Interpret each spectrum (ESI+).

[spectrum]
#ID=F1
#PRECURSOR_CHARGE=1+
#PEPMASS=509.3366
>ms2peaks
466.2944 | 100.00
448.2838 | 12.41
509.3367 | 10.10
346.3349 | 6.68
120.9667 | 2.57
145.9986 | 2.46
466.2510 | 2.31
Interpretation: Ranked ion formulas (unconfirmed): C24H50N2O7P+, score 0.28. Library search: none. Retention time: 8.2 min.

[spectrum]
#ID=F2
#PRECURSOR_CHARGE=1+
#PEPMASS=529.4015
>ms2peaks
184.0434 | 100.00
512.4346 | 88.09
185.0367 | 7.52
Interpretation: Ion formula C32H53N2O4+; adduct and structure open. A better scan would help confirm this. Some main peaks are unassigned, so the spectrum may be mixed. Retention time: 8.0 min.

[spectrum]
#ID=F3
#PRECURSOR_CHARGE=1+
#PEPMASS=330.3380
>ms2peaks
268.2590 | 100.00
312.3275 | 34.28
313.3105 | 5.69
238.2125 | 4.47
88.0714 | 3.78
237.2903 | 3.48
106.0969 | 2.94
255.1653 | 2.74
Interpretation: Ion formula C20H44NO2+; adduct and structure open. Some main peaks are unassigned, so the spectrum may be mixed. Retention time: 8.6 min.

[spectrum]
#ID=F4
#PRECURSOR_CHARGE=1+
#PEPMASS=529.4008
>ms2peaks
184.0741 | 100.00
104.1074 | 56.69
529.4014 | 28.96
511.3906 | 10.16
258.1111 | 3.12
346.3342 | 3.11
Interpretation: Precursor loses H2O to 511.3906. Ranked ion formulas (unconfirmed): C32H53N2O4+, score 0.60. Top candidate: [M+H]+ of C32H52N2O4. Under C32H53N2O4+: fragments: 511.3906 C32H51N2O3+, 104.1074 C5H14NO+. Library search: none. Retention time: 8.0 min.

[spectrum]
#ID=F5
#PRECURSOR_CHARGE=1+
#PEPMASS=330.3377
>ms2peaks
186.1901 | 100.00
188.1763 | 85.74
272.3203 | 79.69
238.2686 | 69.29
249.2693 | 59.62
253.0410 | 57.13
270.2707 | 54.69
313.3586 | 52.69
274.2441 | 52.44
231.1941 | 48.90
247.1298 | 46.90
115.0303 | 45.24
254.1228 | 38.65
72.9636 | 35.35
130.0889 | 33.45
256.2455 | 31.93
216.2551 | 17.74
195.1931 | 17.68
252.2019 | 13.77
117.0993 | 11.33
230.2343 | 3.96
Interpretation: Tentative composition C20H44NO2+. Some main peaks are unassigned, so the spectrum may be mixed. Retention time: 8.4 min.

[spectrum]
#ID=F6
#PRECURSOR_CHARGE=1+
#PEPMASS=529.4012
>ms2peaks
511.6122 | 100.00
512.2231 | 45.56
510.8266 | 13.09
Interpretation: Ion formula C32H53N2O4+; adduct and structure open. A better scan would help confirm this. Some main peaks are unassigned, so the spectrum may be mixed. Retention time: 7.8 min.

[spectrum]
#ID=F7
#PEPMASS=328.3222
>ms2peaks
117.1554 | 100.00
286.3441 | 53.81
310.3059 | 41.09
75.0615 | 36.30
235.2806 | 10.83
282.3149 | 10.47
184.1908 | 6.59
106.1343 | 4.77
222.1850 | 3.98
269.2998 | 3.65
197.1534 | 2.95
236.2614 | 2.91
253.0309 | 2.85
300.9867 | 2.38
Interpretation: Tentative composition C20H42NO2+. Some main peaks are unassigned, so the spectrum may be mixed. Retention time: 8.3 min.

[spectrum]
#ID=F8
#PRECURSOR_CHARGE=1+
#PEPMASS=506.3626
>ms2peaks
506.3626 | 100.00 [precursor]
104.1073 | 27.12 [C5H14NO+]
240.1008 | 11.31 [C8H19NO5P+]
184.0739 | 8.32 [C5H15NO4P+]
181.0268 | 5.81 [C5H10O5P+]
365.3071 | 2.76 [C23H41O3+]
133.0867 | 1.59
125.0002 | 1.30 [C2H6O4P+]
425.2999 | 1.06
350.3499 | 0.95
264.7734 | 0.92
416.7187 | 0.90
158.1543 | 0.89
294.3505 | 0.86
148.1145 | 0.86
407.4755 | 0.84
146.9973 | 0.80
138.9621 | 0.76
Interpretation: Likely formula C26H52NO6P ([M+H]+, ion C26H53NO6P+). (p = 0.97). Retention time: 8.6 min.

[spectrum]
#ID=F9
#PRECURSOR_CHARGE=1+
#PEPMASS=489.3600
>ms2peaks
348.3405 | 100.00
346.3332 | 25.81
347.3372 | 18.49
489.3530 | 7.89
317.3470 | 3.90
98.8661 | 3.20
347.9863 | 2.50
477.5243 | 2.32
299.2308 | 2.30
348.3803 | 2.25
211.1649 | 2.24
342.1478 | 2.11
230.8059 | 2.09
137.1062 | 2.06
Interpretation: Tentative composition C30H49O5+. A better scan would help confirm this. (p = 0.90). Retention time: 8.1 min.
Ranked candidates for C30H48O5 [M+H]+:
- 0.11 bayogenin, CC1(C)CCC2(C(=O)O)CCC3(C)C(=CCC4C5(C)CC(O)C(O)C(C)(CO)C5CCC43C)C2C1
- 0.89 other

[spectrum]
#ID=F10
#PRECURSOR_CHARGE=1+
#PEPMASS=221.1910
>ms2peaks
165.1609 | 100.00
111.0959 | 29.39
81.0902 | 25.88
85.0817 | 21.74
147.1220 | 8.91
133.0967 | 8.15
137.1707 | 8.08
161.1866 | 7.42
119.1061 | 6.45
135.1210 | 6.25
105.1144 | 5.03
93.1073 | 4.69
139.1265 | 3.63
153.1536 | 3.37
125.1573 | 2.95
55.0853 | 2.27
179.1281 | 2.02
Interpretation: Ion formula C15H25O+; adduct and structure open. A better scan would help confirm this. Some main peaks are unassigned, so the spectrum may be mixed. Retention time: 8.0 min.

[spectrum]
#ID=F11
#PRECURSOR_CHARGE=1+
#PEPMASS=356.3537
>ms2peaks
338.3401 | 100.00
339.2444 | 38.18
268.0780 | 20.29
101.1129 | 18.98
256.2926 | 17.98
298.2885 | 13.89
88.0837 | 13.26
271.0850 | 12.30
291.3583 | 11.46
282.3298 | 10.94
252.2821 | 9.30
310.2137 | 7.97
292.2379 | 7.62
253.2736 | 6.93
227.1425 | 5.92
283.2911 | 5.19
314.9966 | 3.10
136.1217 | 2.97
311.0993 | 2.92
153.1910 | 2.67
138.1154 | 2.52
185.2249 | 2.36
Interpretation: Tentative composition C22H46NO2+. Retention time: 7.8 min.

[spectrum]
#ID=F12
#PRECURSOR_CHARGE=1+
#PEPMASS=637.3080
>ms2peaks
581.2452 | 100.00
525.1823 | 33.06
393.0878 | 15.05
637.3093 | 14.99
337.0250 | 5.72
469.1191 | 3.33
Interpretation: Precursor loses C4H8 to 581.2452. Ranked ion formulas (unconfirmed): C28H46N4NaO11+, score 0.35. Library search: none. Retention time: 8.2 min.

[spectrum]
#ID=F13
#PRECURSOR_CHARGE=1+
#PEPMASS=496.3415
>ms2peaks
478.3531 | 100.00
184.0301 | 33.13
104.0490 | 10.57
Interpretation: Ion formula C24H51NO7P+; adduct and structure open. Some main peaks are unassigned, so the spectrum may be mixed. Retention time: 7.8 min.

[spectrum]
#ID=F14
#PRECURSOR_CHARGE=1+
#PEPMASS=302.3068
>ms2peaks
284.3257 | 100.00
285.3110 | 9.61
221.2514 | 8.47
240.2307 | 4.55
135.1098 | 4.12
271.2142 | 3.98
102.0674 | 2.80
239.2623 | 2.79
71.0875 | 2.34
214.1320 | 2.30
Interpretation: Ion formula C18H40NO2+; adduct and structure open. A better scan would help confirm this. Some main peaks are unassigned, so the spectrum may be mixed. Retention time: 8.6 min.

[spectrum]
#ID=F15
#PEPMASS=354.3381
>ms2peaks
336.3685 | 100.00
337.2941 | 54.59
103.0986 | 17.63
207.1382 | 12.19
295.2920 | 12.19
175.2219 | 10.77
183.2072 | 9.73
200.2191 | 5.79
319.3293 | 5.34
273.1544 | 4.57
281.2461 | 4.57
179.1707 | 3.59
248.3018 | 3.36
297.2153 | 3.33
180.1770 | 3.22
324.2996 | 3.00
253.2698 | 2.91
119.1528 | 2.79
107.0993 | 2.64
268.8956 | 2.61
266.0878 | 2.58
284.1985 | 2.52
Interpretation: Tentative composition C22H44NO2+. Some main peaks are unassigned, so the spectrum may be mixed. Retention time: 8.5 min.

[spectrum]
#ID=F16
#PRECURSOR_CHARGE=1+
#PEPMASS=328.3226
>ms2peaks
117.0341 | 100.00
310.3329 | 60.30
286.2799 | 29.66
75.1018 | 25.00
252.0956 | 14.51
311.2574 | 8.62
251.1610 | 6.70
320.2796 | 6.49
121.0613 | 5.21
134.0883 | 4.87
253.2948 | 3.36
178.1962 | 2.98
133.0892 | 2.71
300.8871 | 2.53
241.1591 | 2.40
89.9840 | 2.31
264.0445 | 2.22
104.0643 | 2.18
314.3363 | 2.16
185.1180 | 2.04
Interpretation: Tentative composition C20H42NO2+. Some main peaks are unassigned, so the spectrum may be mixed. Retention time: 7.8 min.

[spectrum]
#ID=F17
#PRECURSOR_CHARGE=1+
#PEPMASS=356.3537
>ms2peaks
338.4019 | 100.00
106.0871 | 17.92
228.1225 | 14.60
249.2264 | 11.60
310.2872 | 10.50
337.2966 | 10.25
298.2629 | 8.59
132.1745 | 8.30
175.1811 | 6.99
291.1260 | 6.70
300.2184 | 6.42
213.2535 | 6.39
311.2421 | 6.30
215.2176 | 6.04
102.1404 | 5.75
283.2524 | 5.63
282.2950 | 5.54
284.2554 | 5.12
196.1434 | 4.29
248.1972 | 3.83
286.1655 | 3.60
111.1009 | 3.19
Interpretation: Tentative composition C22H46NO2+. Some main peaks are unassigned, so the spectrum may be mixed. Retention time: 8.5 min.

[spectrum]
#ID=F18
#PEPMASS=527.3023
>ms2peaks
527.3018 | 100.00 [precursor]
163.1123 | 29.91 [C11H15O+]
365.1971 | 11.65 [C20H29O6+]
471.2370 | 6.24
149.0600 | 4.68 [C9H9O2+]
205.1233 | 3.70 [C13H17O2+]
133.0862 | 2.66
327.7827 | 2.02
264.7368 | 1.70
209.0857 | 1.66
287.7688 | 1.65
144.1913 | 1.56
179.9414 | 1.50
231.9650 | 1.50
162.1011 | 1.47
100.0052 | 1.46
Interpretation: Likely formula C31H42O7 ([M+H]+, ion C31H43O7+). (p = 0.82). Retention time: 8.4 min.
Ranked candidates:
- 0.17 CC(C)(C)c1cc(CCC(=O)OCC2(COC(=O)CCc3ccc(O)c(C(C)(C)C)c3)COC2)ccc1O as [M+H]+ (in silico)
- 0.10 CC(C)(C)c1cc(CCC(=O)OCC(CO)(CO)COC(=O)CCc2ccc(O)c(C(C)(C)C)c2)ccc1O as [M+H-H2O]+
- 0.73 other

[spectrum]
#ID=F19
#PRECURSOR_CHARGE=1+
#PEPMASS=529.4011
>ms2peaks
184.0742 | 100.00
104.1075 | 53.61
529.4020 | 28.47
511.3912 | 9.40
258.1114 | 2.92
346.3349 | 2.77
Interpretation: Ranked ion formulas (unconfirmed): C32H53N2O4+, score 0.81. Top candidate: [M+H]+ of C32H52N2O4. Under C32H53N2O4+: main product ions: 511.3912 C32H51N2O3+, 104.1075 C5H14NO+. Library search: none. Retention time: 8.1 min.

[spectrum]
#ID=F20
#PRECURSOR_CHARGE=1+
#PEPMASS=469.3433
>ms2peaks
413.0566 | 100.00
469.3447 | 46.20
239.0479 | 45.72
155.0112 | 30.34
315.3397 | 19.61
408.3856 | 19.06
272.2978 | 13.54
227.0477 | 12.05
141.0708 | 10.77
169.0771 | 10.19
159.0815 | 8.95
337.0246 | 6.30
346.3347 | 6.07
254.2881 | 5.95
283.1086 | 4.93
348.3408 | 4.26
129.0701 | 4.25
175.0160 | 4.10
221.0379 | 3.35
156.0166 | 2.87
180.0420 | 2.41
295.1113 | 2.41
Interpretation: Small ions: 169.0771 C11H9N2+, 141.0708 C11H9+. No formula scored well. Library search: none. Retention time: 8.2 min.

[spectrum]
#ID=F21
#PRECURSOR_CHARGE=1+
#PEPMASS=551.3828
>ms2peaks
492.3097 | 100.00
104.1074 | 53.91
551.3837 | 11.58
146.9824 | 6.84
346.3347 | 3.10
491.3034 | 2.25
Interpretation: Precursor loses C3H9N to 492.3097. Small ions: 104.1074 C5H14NO+. No formula scored well. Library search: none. Retention time: 8.0 min.

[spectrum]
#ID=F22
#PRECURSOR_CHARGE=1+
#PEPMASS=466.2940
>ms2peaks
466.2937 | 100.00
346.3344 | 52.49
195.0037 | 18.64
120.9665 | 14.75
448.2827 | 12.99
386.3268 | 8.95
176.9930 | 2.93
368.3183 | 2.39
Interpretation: Precursor loses H2O to 448.2827, HPO3 to 386.3268. No formula scored well. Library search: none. Retention time: 8.2 min.

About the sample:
Sample origin: Homo sapiens
Instrument: LTQ Orbitrap Velos
Treatment: viral protein NSP13 plasmid
Strain: HEK293T
Material: cells
Time: 48 h
Dataset: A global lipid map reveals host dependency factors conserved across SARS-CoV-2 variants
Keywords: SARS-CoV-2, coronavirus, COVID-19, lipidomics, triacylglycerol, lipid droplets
